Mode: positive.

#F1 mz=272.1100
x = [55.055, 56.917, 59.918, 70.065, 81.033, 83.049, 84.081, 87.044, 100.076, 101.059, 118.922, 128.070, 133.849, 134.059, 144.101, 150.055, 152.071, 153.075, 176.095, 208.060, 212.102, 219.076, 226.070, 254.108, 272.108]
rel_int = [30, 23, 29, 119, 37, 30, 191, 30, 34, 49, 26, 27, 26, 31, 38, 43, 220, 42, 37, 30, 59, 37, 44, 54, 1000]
Ranked ion formulas (unconfirmed): C10H19NNaO6+, score 0.12. Low-mass fragments fit 128.070 C6H10NO2+, 101.059 C5H9O2+, 100.076 C5H10NO+, 87.044 C4H7O2+, 84.081 C5H10N+, 83.049 C5H7O+, 81.033 C5H5O+, 70.065 C4H8N+, 55.055 C4H7+. Elutes at 0.4 min.

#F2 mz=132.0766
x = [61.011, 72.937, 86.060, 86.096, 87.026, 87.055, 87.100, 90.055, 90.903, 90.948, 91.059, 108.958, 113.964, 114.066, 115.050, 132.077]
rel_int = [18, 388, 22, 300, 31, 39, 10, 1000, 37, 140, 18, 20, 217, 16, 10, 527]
Likely Creatine, CN(CC(=O)O)C(=N)N (C4H9N3O2, [M+H]+). Elutes at 0.4 min.

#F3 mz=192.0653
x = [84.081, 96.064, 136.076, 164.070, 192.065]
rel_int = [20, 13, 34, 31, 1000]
Likely formula C10H9NO3 ([M+H]+, ion C10H10NO3+). Elutes at 0.4 min.
Assigned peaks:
- 136.076 C8H10NO+ (C2O2 lost)
- 164.070 C9H10NO2+ (CO lost)
- 192.065 C10H10NO3+ (precursor)
Structure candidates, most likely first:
- 0.27 5,6,7,8-tetrahydro-[1]benzofuro[2,3-d][1,3]oxazin-4-one, O=c1ocnc2oc3c(c12)CCCC3 as [M+H]+
- 0.08 N-Formyl-tyrosine, O=CNC(Cc1ccc(O)cc1)C(=O)O as [M+H-H2O]+
- 0.07 4-methyl-3-oxo-1,2-benzoxazine-4-carbaldehyde, CC1(C=O)C(=O)NOc2ccccc21 as [M+H]+
- 0.58 not listed

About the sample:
Organism: Rattus
Acquired on: Q Exactive
Preparation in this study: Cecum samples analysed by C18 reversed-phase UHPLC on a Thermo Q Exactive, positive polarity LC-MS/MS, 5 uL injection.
Material: cecum
Method: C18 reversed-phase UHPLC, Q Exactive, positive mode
Project: SEED - Rat Cecum
Accession: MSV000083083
